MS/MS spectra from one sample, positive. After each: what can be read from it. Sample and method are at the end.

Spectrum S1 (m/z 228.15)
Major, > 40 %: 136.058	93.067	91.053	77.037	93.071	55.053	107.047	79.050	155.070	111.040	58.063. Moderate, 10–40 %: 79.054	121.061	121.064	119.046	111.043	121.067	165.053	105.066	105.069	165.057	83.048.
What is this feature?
By mass alone: 79.054 C6H7+. Retention 364 s.

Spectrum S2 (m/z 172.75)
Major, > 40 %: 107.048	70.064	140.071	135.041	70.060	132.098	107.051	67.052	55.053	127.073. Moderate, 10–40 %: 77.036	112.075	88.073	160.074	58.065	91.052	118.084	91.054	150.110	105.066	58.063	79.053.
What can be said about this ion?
Unassigned. Retention 364 s.

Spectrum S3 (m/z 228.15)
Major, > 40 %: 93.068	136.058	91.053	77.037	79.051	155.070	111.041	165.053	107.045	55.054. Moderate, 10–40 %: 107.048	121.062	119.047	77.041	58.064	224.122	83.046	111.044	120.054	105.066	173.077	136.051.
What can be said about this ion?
Unassigned. Retention 364 s.

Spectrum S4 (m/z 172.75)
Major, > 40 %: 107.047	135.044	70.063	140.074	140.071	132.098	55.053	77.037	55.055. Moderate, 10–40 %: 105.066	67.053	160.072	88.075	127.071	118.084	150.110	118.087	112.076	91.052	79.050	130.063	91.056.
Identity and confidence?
Not annotated. Retention 365 s.

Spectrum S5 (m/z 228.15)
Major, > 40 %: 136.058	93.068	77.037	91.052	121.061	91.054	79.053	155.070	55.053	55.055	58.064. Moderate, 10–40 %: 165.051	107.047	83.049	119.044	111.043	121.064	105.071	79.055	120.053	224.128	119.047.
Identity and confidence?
By mass alone: 91.054 C7H7+, 55.055 C4H7+. Retention 365 s.

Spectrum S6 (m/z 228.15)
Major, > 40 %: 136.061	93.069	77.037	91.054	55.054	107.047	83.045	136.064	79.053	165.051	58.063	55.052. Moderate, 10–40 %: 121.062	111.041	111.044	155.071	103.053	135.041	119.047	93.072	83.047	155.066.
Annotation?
By mass alone: 91.054 C7H7+. Retention 366 s.

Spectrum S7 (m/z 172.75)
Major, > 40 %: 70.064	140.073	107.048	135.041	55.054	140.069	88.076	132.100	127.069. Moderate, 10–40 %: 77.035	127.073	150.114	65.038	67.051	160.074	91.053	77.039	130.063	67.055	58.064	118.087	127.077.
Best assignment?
Unassigned. Retention 366 s.

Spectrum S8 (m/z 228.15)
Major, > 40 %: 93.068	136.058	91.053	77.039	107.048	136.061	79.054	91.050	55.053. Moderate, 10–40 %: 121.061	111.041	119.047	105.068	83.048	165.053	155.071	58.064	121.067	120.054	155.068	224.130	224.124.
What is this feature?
By mass alone: 79.054 C6H7+, 77.039 C6H5+. Retention 367 s.

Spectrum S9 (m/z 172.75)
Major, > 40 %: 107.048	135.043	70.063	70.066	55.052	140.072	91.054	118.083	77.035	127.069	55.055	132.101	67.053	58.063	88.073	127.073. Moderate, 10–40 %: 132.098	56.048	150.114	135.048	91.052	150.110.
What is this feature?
No annotation. Retention 367 s.

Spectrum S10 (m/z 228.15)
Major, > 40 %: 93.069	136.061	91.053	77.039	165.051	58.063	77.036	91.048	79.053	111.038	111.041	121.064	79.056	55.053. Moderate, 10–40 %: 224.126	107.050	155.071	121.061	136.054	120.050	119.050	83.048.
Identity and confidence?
By mass alone: 77.039 C6H5+. Retention 367 s.

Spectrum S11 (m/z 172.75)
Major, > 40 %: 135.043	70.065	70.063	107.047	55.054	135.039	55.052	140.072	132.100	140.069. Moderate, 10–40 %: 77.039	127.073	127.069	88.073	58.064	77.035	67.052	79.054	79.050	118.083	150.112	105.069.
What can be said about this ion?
Unassigned. Retention 368 s.

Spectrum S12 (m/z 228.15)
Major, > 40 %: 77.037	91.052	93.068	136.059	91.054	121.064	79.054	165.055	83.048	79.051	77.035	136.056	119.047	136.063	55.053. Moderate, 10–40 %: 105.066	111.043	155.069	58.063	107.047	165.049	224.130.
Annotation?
By mass alone: 91.054 C7H7+. Retention 368 s.

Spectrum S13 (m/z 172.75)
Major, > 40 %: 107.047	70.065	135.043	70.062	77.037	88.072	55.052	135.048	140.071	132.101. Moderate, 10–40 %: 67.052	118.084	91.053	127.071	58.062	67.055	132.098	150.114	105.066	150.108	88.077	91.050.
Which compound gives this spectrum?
Unknown. Retention 369 s.

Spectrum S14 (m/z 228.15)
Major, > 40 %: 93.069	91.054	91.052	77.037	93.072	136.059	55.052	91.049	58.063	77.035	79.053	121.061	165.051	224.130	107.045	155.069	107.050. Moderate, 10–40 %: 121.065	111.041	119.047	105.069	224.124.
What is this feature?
By mass alone: 91.054 C7H7+. Retention 369 s.

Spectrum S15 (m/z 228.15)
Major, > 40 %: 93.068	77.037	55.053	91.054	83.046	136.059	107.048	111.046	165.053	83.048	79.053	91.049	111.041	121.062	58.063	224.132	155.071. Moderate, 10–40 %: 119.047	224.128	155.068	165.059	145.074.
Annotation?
By mass alone: 91.054 C7H7+. Retention 369 s.

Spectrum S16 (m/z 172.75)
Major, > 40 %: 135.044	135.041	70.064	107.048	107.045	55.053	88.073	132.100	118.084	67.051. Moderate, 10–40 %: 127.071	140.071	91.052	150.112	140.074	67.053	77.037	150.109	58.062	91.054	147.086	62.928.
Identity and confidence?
No confident match or formula. Retention 370 s.

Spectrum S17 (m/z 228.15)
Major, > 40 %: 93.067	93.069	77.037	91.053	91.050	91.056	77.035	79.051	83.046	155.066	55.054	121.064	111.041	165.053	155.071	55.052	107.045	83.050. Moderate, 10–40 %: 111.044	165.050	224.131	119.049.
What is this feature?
No annotation. Retention 370 s.

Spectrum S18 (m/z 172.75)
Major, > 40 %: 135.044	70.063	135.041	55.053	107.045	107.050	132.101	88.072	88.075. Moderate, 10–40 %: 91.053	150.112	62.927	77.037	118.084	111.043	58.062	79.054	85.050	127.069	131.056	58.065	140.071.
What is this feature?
Unassigned. Retention 371 s.

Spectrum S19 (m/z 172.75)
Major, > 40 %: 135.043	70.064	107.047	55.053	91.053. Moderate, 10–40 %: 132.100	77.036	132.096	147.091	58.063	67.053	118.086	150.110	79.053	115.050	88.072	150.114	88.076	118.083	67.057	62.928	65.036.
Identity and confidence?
No confident match or formula. Retention 371 s.

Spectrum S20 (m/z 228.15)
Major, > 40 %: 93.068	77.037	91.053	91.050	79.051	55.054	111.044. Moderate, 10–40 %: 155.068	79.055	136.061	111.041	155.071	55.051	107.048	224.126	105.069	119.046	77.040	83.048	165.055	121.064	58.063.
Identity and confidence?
Unassigned. Retention 371 s.

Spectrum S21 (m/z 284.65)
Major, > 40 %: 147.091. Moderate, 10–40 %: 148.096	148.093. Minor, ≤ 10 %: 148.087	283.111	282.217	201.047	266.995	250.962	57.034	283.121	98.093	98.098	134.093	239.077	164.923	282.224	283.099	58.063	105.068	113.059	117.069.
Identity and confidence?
No annotation. Retention 371 s.

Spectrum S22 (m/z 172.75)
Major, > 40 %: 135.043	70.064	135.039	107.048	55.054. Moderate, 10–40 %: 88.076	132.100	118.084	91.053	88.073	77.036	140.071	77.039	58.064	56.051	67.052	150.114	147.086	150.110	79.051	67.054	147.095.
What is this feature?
Unknown. Retention 372 s.

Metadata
Organism listed for the study: Water
This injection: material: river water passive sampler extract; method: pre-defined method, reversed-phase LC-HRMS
Keywords: Network
Accession: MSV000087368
